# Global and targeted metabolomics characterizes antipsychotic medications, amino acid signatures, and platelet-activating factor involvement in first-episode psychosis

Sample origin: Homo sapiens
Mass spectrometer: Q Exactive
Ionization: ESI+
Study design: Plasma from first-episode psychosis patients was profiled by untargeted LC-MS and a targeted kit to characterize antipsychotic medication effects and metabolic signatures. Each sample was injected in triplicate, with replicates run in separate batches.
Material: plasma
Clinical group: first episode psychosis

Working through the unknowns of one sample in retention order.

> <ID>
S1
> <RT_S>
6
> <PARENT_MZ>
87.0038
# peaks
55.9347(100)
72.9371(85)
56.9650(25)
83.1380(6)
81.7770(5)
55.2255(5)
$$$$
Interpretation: Likely inorganic or metal-containing ion. This scan alone may not settle the call. Estimated probability 0.78.

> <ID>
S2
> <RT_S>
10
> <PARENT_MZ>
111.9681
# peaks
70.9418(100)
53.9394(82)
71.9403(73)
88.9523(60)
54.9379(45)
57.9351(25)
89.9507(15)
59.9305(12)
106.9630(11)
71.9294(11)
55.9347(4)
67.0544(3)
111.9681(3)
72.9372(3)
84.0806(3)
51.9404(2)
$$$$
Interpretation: Likely inorganic or metal-containing ion. Estimated probability 0.80.

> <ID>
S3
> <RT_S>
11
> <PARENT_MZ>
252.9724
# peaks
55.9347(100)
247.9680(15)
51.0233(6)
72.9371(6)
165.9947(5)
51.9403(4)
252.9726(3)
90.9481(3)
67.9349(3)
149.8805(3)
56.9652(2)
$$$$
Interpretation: Likely inorganic or metal-containing ion. Estimated probability 0.80.

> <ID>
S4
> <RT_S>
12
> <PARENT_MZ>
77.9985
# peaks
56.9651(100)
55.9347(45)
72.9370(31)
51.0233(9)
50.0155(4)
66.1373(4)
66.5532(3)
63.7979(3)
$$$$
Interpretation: Likely inorganic or metal-containing ion. Estimated probability 0.80.

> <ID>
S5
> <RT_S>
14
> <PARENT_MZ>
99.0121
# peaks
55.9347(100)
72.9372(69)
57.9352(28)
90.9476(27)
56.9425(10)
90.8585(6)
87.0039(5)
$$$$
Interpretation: Likely inorganic or metal-containing ion. Estimated probability 0.80.

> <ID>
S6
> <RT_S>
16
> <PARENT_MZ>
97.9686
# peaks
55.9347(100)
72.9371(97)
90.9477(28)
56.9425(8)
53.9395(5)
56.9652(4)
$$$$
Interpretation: Likely inorganic or metal-containing ion. Estimated probability 0.80.

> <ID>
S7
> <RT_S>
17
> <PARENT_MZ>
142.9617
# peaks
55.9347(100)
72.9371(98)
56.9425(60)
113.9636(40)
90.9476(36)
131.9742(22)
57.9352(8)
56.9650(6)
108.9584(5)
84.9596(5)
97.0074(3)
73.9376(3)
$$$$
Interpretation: Likely inorganic or metal-containing ion. Estimated probability 0.80.

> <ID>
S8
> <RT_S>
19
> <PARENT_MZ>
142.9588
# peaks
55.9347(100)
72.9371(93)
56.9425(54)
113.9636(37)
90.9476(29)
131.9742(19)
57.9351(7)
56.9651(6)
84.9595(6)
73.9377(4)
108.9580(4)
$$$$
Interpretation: Likely inorganic or metal-containing ion. Estimated probability 0.80.

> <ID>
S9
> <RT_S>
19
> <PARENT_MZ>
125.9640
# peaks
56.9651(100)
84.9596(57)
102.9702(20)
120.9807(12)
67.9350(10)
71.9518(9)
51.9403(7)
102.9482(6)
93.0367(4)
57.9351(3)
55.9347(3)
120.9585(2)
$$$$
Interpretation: Likely inorganic or metal-containing ion. Estimated probability 0.80.

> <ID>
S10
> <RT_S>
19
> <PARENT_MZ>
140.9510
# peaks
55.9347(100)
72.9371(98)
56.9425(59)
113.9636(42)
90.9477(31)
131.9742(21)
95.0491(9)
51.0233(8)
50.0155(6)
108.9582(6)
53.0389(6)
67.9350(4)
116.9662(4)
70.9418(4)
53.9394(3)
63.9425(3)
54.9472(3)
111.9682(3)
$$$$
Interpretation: Likely inorganic or metal-containing ion. Estimated probability 0.80.

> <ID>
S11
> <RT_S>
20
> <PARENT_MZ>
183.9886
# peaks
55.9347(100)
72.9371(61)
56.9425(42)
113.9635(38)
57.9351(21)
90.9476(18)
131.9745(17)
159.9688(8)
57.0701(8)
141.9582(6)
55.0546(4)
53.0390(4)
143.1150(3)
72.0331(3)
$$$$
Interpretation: Likely inorganic or metal-containing ion. Estimated probability 0.80.

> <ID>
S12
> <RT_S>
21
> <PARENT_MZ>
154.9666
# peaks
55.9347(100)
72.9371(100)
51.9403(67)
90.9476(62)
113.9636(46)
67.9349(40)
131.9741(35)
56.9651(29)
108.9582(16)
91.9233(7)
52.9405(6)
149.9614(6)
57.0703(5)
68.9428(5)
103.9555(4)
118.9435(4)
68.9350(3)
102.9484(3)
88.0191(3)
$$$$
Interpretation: Likely inorganic or metal-containing ion. Estimated probability 0.80.

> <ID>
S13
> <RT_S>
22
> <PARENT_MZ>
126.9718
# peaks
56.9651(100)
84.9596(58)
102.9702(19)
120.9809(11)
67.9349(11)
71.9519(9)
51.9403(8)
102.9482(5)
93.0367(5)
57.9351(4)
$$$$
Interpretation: Likely inorganic or metal-containing ion. Estimated probability 0.80.

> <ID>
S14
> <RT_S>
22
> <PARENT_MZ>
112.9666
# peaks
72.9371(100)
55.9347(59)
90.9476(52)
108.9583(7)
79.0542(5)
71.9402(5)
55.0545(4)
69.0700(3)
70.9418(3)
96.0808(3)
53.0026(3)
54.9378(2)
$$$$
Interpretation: Likely inorganic or metal-containing ion. Estimated probability 0.80.

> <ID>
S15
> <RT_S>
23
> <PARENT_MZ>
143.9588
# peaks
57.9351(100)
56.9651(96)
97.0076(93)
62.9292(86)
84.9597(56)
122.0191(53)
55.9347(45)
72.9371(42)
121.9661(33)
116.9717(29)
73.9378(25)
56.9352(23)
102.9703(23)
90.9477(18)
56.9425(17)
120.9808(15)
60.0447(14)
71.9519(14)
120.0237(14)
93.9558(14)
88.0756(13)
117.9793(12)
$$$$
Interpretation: Likely inorganic or metal-containing ion. Estimated probability 0.80.

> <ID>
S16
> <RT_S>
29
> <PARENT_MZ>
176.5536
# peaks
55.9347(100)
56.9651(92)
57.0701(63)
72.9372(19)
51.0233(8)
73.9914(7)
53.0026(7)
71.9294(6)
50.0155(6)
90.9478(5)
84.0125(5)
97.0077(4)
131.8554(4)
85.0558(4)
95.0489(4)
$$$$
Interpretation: Unknown.

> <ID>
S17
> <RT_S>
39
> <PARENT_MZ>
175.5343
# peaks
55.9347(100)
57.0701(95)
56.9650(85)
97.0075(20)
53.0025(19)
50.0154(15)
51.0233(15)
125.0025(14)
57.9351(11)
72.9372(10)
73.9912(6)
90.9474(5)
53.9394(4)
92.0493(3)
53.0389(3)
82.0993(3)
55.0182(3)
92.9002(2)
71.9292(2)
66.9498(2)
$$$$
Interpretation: No annotation.

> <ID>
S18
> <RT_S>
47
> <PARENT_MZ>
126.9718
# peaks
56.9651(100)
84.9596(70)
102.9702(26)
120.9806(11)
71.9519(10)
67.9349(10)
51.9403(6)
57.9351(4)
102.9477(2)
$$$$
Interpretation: Likely inorganic or metal-containing ion. Estimated probability 0.80.

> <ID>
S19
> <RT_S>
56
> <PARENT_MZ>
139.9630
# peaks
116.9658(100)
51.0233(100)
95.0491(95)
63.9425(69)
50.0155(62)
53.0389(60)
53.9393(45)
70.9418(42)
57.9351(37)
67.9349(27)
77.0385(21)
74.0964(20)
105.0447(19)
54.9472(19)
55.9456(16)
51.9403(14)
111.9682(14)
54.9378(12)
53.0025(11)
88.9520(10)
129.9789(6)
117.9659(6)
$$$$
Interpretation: Neutral losses: CO to 111.9682.

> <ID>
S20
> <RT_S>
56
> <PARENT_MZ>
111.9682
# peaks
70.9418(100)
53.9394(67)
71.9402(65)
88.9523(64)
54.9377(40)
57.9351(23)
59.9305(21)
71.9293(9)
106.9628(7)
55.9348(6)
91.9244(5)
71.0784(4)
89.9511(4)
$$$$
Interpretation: Likely inorganic or metal-containing ion. Estimated probability 0.80.

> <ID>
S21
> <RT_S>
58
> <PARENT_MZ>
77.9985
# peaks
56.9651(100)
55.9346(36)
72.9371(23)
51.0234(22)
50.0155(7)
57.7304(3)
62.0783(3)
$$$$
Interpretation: Likely inorganic or metal-containing ion. Estimated probability 0.80.

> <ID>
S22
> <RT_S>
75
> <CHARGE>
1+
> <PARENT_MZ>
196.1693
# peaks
196.1696(100) [C12H22NO+ (precursor)]
55.0545(22) [C4H7+ loss of C8H15NO]
67.0543(14) [C5H7+ loss of C7H15NO]
80.9479(14)
81.0699(11) [C6H9+ loss of C6H13NO]
95.0854(10) [C7H11+ loss of C5H11NO]
69.0699(9) [C5H9+ loss of C7H13NO]
55.0182(6) [C3H3O+ loss of C9H19N]
84.0445(6) [C4H6NO+ loss of C8H16]
79.0544(3) [C6H7+ loss of C6H15NO]
93.0699(2) [C7H9+ loss of C5H13NO]
53.0026(2) [C3HO+ loss of C9H21N]
70.0652(2) [C4H8N+ loss of C8H14O]
84.0806(2) [C5H10N+ loss of C7H12O]
51.0232(2) [C4H3+ loss of C8H19NO]
56.0499(2) [C3H6N+ loss of C9H16O]
57.0702(2) [C4H9+ loss of C8H13NO]
162.0051(1)
$$$$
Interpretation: Ion C12H22NO+, likely [M+H]+ of C12H21NO; structure open. Estimated probability 0.73.
Ranked candidates for C12H21NO [M+H]+: 5-[(E)-oct-1-enyl]pyrrolidin-2-one, CCCCCCC=CC1CCC(=O)N1 0.16; other 0.84
